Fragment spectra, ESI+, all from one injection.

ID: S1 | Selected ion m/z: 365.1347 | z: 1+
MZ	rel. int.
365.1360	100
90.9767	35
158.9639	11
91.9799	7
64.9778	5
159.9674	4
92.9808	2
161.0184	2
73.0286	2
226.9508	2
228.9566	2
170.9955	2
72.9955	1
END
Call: Ion formula C20H22NaO5+; adduct and structure open. Another ion of the same compound would help confirm this. It comes off at 7.3 min.

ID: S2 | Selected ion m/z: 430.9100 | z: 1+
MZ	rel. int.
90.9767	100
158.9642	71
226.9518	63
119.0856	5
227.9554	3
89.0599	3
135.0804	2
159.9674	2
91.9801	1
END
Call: Likely inorganic or metal-containing ion. It comes off at 7.3 min.

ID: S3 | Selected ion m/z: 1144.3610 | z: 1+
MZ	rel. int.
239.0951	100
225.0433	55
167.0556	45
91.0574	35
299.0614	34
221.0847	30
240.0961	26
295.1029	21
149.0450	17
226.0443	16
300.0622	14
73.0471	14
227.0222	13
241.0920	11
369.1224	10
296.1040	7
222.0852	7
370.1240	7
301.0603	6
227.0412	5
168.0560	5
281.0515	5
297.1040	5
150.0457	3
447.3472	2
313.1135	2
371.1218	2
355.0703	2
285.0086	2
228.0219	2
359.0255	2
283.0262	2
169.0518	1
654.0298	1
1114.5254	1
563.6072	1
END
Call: Likely siloxane background ion. It comes off at 7.3 min.

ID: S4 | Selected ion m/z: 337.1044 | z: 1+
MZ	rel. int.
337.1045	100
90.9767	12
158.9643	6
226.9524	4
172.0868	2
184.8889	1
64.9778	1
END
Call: Ion formula C18H18NaO5+; adduct and structure open. Another ion of the same compound would help confirm this. It comes off at 7.4 min.

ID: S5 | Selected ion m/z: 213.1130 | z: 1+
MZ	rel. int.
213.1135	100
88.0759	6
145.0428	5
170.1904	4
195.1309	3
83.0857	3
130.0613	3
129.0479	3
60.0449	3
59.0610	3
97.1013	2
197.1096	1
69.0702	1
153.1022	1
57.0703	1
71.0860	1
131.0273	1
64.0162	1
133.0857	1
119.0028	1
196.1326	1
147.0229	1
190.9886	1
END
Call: Best ion formula, uncertain: C12H13N4+. Another ion of the same compound would help confirm this. It comes off at 7.4 min.

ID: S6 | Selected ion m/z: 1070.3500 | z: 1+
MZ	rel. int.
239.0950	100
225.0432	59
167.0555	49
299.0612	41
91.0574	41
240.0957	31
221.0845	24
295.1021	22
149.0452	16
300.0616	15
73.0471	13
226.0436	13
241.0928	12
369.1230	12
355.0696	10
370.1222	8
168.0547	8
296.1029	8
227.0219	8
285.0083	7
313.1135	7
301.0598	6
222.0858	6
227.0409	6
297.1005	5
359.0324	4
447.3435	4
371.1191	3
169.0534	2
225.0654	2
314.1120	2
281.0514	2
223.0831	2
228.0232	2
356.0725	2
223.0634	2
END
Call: Likely siloxane background ion. It comes off at 7.4 min.

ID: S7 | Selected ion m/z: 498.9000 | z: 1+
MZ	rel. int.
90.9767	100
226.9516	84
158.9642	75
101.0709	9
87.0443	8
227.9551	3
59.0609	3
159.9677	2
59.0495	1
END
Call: Probably not a sample metabolite as such: salt cluster ion, C7H3O10F6Na6+. It comes off at 7.4 min.

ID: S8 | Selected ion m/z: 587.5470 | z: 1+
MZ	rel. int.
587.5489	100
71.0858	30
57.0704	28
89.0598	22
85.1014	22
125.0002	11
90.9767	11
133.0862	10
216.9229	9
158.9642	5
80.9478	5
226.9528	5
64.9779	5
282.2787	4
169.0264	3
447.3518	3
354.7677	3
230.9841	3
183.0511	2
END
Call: Low-mass fragments fit 89.0598 C4H9O2+, 85.1014 C6H13+, 71.0858 C5H11+, 57.0704 C4H9+. Often a marker: 89.0598 (polyethylene glycol unit); isomers are possible. It comes off at 7.4 min.

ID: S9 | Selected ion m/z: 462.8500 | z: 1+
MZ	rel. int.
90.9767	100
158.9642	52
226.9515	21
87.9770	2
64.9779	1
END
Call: Probably not a sample metabolite as such: salt cluster ion, C4H8O10Cl2Na6K+. It comes off at 7.4 min.

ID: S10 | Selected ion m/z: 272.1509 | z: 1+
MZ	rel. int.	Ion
272.1506	100	precursor
230.1405	47	C12H16N5+ (C2H2O lost)
231.1242	24	C12H15N4O+ (C2H3N lost)
232.0693	16
162.9986	13
135.0029	11
231.1439	7
149.0710	7	C8H9N2O+
148.0871	5	C8H10N3+
232.1282	4
184.8901	3
124.0870	2	C6H10N3+
64.9779	2
254.2468	2
90.9767	1
END
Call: Best ion formula, uncertain: C14H18N5O+. Another ion of the same compound would help confirm this. It comes off at 7.5 min.

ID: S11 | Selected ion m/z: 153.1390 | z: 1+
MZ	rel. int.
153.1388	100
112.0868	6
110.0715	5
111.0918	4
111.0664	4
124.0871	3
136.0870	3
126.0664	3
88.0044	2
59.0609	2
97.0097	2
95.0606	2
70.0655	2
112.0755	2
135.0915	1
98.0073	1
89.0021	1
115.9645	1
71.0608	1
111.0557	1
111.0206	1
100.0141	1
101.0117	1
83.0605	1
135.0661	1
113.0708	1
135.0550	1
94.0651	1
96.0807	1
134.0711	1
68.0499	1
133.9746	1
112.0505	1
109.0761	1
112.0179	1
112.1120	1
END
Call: Best ion formula, uncertain: C9H17N2+. It comes off at 7.5 min.

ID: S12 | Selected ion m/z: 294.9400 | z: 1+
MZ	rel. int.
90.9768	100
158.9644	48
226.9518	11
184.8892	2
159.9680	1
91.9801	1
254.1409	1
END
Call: Likely inorganic or metal-containing ion. It comes off at 7.5 min.

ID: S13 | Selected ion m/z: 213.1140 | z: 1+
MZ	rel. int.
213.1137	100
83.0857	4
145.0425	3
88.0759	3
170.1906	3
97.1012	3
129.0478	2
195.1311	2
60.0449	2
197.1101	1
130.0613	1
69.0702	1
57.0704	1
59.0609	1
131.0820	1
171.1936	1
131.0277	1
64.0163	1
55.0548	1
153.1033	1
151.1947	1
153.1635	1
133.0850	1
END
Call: Low-mass fragments fit 97.1012 C7H13+, 83.0857 C6H11+, 69.0702 C5H9+, 59.0609 C2H7N2+, 57.0704 C4H9+, 55.0548 C4H7+. It comes off at 7.5 min.

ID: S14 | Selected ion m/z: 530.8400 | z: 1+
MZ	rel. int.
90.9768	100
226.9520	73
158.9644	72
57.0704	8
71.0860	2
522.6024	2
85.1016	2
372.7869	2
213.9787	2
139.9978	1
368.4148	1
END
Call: Probably not a sample metabolite as such: salt cluster ion, C5H9O12Cl2Na7K+. It comes off at 7.5 min.

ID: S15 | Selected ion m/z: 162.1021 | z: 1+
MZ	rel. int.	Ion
162.1027	100	precursor
105.0337	12
90.9768	10
122.0715	7	C6H8N3+ (C3H4 lost)
121.0761	5	C7H9N2+ (C2H3N lost)
140.0822	3
123.0789	3	C6H9N3+•
135.0918	3	C8H11N2+ (HCN lost)
122.0838	3	C7H10N2+•
136.0871	2	C7H10N3+ (C2H2 lost)
145.0760	2	C9H9N2+ (NH3 lost)
119.0604	1	C7H7N2+ (C2H5N lost)
95.0604	1	C5H7N2+ (C4H5N lost)
121.0164	1
146.0712	1	C8H8N3+ (CH4 lost)
146.0965	1
122.0964	1	C8H12N+ (CN2 lost)
139.0266	1
94.0653	1	C6H8N+ (C3H4N2 lost)
134.0709	1	C7H8N3+ (C2H4 lost)
80.0498	1	C5H6N+ (C4H6N2 lost)
144.0556	1
END
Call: Ion formula C9H12N3+; adduct and structure open. It comes off at 7.6 min.

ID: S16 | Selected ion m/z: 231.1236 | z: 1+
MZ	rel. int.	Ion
231.1237	100	precursor
162.9980	41
150.0662	34	C7H8N3O+ (C5H7N lost)
149.0713	32	C8H9N2O+ (C4H6N2 lost)
190.0971	24	C10H12N3O+ (C2H3N lost)
104.0084	24
87.9772	22
148.0872	21	C8H10N3+ (C4H5NO lost)
90.9769	21
189.1138	17	C10H13N4+ (C2H2O lost)
83.0607	14	C4H7N2+
107.0606	11	C6H7N2+
165.9620	6
184.8885	5
105.0033	4
190.0592	3
124.0870	2	C6H10N3+
167.9625	2
147.0136	2
172.0872	2	C10H10N3+ (C2H5NO lost)
95.0104	2
130.0252	2
121.9722	2
190.1341	2
82.0653	2
135.0026	2
136.9596	1
191.0922	1
119.9567	1
125.0707	1
148.0090	1
174.1278	1
213.1158	1
173.0300	1
118.9490	1
64.9776	1
END
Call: Best ion formula, uncertain: C12H15N4O+. It comes off at 7.6 min.

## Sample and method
Acquired on: Q Exactive
Run details: extract: ethanol-water (9:1); method: C18 reverse phase, positive ESI, Q Exactive; run type: medium control
Keywords: SEED, untargeted metabolomics, fecal
Accession: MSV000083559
